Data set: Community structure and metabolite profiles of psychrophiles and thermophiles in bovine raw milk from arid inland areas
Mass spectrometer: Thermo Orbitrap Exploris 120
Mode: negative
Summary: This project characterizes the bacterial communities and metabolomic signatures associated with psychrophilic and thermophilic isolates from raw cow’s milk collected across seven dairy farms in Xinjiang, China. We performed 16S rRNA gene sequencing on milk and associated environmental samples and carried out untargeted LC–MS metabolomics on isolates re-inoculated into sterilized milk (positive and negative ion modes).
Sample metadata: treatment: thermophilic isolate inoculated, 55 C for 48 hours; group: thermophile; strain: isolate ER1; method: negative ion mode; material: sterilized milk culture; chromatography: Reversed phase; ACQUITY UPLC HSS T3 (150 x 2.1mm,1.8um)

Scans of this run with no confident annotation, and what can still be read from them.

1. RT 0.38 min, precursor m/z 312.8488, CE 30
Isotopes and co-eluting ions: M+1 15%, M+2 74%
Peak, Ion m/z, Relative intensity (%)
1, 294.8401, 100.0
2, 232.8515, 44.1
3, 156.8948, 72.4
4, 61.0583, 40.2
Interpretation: Reads as inorganic or metal-containing ion.

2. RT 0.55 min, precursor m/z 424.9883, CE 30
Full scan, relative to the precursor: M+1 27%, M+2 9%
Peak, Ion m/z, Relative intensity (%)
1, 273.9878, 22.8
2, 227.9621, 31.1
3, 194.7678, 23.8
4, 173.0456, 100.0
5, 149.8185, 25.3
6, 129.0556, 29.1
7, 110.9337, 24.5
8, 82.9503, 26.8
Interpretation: Reads as inorganic or metal-containing ion.

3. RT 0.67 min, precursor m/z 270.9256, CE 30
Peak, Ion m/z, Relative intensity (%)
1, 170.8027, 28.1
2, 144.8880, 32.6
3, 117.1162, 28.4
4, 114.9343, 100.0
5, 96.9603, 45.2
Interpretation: Reads as inorganic or metal-containing ion.

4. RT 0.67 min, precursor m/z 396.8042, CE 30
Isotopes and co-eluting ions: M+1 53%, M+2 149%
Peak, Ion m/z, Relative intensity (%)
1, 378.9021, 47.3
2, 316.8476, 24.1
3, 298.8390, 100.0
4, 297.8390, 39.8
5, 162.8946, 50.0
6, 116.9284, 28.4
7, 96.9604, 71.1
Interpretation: Reads as inorganic or metal-containing ion.

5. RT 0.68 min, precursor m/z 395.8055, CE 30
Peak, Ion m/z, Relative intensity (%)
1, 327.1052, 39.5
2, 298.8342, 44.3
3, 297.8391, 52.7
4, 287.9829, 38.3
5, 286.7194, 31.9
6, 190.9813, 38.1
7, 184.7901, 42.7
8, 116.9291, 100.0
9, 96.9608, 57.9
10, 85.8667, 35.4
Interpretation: Reads as inorganic or metal-containing ion.

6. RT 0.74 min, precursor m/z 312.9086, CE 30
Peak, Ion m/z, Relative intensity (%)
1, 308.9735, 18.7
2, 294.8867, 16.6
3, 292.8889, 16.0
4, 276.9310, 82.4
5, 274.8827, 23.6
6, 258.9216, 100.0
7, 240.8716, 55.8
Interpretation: Reads as inorganic or metal-containing ion.

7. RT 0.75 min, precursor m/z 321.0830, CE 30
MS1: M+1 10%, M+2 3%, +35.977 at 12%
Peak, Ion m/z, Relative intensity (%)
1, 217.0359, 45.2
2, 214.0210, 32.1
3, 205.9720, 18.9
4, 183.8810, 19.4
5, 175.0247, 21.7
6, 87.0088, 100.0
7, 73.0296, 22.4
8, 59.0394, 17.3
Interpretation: Likely formula C12H18O10 ([M-H]-, ion C12H17O10-). A better scan would help confirm this.
Ranked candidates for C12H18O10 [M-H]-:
Lepidimoic acid, CC1OC(O)C(OC2OC(C(=O)O)=CC(O)C2O)C(O)C1O: 0.17
CC(O)C(O)C(O)C(C=O)OC1OC(C(=O)O)=CC(O)C1O: 0.05
CC(O)C1OC(O)C(OC2OC(C(=O)O)=CC(O)C2O)C1O: 0.05
O=C1OC(C(O)CO)C(O)=C1OC1OC(CO)C(O)CC1O: 0.03
none of these: 0.70
Peaks:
217.0359 C8H9O7-
175.0247 C6H7O6-
87.0088 C3H3O3-
73.0296 C3H5O2-

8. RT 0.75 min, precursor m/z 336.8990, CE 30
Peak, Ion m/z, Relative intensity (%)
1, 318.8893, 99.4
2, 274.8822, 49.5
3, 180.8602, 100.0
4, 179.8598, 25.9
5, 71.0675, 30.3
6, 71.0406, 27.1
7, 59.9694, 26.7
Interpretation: Reads as inorganic or metal-containing ion.

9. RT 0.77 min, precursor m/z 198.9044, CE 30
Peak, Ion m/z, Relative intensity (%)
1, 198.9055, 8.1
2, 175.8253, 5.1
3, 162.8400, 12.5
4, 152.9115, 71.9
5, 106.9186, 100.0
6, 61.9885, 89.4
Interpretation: Reads as inorganic or metal-containing ion.

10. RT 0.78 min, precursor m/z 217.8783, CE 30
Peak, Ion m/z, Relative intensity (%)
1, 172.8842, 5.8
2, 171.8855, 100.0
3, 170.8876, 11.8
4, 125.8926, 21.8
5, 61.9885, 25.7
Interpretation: Reads as inorganic or metal-containing ion.

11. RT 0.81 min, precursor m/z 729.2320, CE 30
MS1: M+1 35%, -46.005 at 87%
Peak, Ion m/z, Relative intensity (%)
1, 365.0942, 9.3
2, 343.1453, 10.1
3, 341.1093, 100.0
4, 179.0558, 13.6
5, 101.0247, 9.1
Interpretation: Formula candidates: C38H37N2O13- 0.39.

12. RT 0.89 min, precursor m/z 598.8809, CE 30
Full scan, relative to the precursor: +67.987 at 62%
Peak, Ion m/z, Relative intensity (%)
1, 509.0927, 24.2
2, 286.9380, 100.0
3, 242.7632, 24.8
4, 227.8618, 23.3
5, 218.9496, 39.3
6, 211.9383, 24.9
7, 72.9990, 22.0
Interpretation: Reads as inorganic or metal-containing ion.

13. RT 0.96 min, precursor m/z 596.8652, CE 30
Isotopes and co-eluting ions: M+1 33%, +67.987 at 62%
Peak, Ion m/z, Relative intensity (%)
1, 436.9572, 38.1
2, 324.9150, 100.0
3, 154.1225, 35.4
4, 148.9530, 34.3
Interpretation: Reads as inorganic or metal-containing ion.

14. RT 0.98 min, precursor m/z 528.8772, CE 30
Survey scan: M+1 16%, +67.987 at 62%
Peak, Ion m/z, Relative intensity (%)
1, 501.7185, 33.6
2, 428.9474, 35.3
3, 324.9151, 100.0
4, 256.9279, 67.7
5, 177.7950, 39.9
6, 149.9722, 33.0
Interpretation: Reads as inorganic or metal-containing ion.

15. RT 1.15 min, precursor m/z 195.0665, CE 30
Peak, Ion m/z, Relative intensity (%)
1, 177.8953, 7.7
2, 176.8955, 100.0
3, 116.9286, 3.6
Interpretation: Ion formula probably C10H11O4-. The spectrum may be mixed.

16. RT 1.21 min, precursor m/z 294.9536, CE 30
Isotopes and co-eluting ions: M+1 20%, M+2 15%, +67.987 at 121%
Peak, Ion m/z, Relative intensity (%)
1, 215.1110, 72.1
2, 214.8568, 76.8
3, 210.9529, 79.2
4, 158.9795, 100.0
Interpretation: Reads as inorganic or metal-containing ion.

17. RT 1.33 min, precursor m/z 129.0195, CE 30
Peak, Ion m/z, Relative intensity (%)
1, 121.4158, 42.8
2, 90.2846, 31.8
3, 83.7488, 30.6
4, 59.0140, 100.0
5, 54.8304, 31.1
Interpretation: Composition C5H5O4-; not identified further. A better scan would help confirm this. The spectrum may be mixed.

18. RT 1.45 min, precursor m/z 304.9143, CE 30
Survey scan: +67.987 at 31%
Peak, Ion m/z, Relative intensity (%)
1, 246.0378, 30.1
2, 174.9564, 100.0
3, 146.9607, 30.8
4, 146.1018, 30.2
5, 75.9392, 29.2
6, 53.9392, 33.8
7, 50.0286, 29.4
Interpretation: Reads as inorganic or metal-containing ion.

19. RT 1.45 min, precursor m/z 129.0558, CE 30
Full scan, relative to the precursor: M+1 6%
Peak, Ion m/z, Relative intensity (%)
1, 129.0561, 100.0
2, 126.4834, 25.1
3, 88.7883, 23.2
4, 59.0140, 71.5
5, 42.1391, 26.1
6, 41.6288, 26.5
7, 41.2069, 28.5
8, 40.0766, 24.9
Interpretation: Composition C6H9O3-; not identified further. A better scan would help confirm this.

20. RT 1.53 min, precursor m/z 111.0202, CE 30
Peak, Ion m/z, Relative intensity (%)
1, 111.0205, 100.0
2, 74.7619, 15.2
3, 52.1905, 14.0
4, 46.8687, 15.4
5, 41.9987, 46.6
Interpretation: Composition C4H3N2O2-; not identified further. A better scan would help confirm this.
Ranked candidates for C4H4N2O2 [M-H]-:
Uracil, O=c1cc[nH]c(=O)[nH]1: 0.10
none of these: 0.90
Peaks:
111.0205 precursor
41.9987 CNO- loss of C3H3NO

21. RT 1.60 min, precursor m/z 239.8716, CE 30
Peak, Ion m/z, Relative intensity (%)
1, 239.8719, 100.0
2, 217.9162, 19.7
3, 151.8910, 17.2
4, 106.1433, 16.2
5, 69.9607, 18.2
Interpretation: Reads as inorganic or metal-containing ion.

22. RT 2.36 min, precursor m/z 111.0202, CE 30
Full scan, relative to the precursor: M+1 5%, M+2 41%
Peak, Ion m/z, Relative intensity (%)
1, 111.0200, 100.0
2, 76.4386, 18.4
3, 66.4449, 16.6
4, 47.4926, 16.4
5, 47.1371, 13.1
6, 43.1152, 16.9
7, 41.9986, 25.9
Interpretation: Composition C4H3N2O2-; not identified further. A better scan would help confirm this.

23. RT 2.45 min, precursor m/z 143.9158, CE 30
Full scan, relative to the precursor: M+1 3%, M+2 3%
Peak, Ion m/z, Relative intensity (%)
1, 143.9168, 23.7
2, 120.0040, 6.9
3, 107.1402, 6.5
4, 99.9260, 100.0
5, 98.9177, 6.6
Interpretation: Reads as inorganic or metal-containing ion.

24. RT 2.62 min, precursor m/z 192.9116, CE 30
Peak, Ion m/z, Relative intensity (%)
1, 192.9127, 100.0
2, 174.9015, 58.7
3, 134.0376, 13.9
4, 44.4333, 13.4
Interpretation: Reads as inorganic or metal-containing ion. A better scan would help confirm this.

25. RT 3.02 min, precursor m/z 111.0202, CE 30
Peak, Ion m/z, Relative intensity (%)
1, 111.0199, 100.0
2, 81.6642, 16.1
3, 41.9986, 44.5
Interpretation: Likely formula C4H4N2O2 ([M-H]-, ion C4H3N2O2-). A better scan would help confirm this.
Ranked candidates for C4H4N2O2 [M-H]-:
Uracil, O=c1cc[nH]c(=O)[nH]1: 0.32
4-methylidenepyrazolidine-3,5-dione, C=C1C(=O)NNC1=O: 0.04
none of these: 0.64
Peaks:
111.0199 precursor
41.9986 CNO- loss of C3H3NO

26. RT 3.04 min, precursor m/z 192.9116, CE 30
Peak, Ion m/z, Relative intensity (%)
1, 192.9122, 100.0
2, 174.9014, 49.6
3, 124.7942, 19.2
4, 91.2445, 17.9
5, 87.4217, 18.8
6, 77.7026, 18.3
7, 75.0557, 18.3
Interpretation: Reads as inorganic or metal-containing ion. A better scan would help confirm this.

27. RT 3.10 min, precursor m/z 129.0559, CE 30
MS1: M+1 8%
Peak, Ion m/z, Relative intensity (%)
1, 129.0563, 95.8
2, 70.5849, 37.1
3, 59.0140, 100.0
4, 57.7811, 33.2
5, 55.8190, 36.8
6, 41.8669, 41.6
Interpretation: Composition C6H9O3-; not identified further. A better scan would help confirm this.

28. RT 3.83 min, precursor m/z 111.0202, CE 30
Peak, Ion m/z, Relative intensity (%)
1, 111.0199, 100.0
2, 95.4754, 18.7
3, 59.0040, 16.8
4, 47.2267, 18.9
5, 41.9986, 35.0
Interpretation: Composition C4H3N2O2-; not identified further. A better scan would help confirm this.

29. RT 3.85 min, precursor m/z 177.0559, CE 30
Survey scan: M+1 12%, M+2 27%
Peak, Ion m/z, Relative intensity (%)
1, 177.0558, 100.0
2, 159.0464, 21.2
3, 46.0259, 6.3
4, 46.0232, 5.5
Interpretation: Likely formula C10H10O3 ([M-H]-, ion C10H9O3-).
Ranked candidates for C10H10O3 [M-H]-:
Isosclerone, O=C1CCC(O)c2cccc(O)c21: 0.28
none of these: 0.72
Peaks:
177.0558 precursor
159.0464 C10H7O2- loss of H2O
